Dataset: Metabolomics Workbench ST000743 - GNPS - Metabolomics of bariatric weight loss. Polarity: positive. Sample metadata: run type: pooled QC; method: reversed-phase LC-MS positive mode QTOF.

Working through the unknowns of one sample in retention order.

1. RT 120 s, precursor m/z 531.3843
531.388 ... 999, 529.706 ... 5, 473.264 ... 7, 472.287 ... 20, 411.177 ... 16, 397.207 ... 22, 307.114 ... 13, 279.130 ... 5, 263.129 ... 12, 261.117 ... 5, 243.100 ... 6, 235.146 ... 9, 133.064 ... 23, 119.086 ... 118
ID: Ion C27H56NaO8+, likely [M+Na]+ of C27H56O8; structure open. Likely class: Organooxygen compounds. Another ion of the same compound would help confirm this.
Peak formulas, by exact mass: 119.086 C9H11+; 133.064 C9H9O+; 531.388 C27H56NaO8+ (precursor)

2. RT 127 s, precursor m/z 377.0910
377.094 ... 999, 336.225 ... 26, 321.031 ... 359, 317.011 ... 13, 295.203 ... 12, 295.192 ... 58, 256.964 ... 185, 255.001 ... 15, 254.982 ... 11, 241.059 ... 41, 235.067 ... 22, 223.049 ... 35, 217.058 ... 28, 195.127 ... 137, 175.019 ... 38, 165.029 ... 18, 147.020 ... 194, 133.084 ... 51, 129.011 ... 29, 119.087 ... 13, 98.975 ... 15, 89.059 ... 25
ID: Likely iron adduct ion: FeC17H23NO5+.

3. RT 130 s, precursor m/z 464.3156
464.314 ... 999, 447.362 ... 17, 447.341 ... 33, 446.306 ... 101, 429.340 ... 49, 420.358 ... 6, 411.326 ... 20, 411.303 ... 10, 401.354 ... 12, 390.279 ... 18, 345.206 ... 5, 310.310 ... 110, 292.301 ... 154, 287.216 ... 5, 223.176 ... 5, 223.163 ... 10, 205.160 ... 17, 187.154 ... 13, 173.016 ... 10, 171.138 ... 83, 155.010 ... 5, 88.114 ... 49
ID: Neutral losses: H2O to 446.306. Formula candidates: C30H42NO3+, score 0.88. Under C30H42NO3+: main product ions: 446.306 C30H40NO2+, 390.279 C27H36NO+, 171.138 C10H19O2+.

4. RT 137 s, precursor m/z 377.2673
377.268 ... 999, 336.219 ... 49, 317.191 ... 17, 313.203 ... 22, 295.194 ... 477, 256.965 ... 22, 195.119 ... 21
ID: The ion is C21H38NaO4+. Another ion of the same compound would help confirm this.

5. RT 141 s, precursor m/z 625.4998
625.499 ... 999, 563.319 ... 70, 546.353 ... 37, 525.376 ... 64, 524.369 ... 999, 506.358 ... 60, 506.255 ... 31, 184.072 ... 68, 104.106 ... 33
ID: The ion is C32H69N2O9+. Another ion of the same compound would help confirm this.

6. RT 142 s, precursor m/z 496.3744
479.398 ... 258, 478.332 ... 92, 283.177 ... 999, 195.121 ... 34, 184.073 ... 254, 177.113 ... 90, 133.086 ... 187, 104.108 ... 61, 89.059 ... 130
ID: Ion formula probably C25H55NO6P+.

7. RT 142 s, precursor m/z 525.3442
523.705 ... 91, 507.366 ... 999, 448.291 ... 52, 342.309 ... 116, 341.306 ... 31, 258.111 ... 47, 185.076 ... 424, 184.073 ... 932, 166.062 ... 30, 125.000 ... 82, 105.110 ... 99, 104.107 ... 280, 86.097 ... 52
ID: By mass alone: 104.107 C5H14NO+, 86.097 C5H12N+. Possible markers: 104.107 (choline).

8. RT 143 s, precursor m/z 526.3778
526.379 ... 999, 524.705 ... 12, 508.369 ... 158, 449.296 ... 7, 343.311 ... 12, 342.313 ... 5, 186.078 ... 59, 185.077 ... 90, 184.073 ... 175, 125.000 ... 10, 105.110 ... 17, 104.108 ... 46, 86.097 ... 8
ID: Neutral losses: H2O to 508.369. By mass alone: 104.108 C5H14NO+. Possible markers: 104.108 (choline).

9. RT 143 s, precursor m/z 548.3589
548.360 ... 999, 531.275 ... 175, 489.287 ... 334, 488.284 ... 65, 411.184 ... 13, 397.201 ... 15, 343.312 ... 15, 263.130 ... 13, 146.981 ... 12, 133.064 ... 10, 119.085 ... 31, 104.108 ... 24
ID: Ion formula probably C26H54NNaO7P+. The selected precursor is its M+2 isotope peak.

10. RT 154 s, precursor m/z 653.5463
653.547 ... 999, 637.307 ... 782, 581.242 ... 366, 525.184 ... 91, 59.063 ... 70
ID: The ion is C38H73N2O6+. Another ion of the same compound would help confirm this. Some main peaks are unassigned, so the spectrum may be mixed.

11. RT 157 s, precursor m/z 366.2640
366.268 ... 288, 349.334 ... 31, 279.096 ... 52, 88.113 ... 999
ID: By mass alone: 88.113 C5H14N+. Formula candidates: C21H36NO4+, score 0.69.

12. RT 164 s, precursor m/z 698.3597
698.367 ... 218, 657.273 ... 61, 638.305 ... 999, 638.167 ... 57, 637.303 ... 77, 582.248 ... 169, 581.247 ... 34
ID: Unassigned.

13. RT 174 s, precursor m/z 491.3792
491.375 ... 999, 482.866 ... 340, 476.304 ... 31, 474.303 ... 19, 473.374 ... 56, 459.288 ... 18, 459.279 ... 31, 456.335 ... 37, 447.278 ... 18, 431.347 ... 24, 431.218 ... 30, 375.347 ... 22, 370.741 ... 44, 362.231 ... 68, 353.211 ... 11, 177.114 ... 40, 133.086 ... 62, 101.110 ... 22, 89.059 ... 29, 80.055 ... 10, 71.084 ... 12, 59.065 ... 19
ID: By mass alone: 133.086 C6H13O3+, 89.059 C4H9O2+. Possible markers: 133.086 (polyethylene glycol unit).

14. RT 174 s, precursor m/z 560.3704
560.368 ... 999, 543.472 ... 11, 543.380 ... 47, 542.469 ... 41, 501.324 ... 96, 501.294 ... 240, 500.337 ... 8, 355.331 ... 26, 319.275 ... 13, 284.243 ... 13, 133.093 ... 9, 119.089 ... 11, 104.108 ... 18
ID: Tentatively the lipid LPC 19:0 (C27H56NO7P, [M+Na]+). Another ion of the same compound would help confirm this.
Peak formulas, by exact mass: 501.294 C24H47NaO7P+; 560.368 C27H56NNaO7P+ (precursor)

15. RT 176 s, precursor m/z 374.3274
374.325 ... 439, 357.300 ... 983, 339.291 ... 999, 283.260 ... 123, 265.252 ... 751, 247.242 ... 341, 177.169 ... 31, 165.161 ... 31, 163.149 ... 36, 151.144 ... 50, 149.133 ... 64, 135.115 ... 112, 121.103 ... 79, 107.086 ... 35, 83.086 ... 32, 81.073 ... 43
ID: The ion is C21H44NO4+. Another ion of the same compound would help confirm this.
Peak formulas, by exact mass: 149.133 C11H17+; 247.242 C18H31+; 265.252 C18H33O+; 357.300 C21H41O4+; 374.325 C21H44NO4+ (precursor)
